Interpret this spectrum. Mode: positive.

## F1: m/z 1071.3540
[147.0440,100] C9H7O2+|[293.1016,55] C15H17O6+|[455.1542,17] C21H27O11+|[111.0443,8] C6H7O2+|[83.0496,6] C5H7O+|[309.0974,4] C15H17O7+
-> Ion formula probably C48H63O27+. Elutes at 353 s.

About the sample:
Organism or sample type: Rhaphiolepis umbellata
Mass spectrometer: Orbitrap Fusion
Study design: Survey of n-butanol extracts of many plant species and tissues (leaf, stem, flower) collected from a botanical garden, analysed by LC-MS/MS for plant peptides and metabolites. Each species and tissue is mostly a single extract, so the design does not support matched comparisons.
Material: leaf
Setting: botanical garden, adult live plants
Dataset: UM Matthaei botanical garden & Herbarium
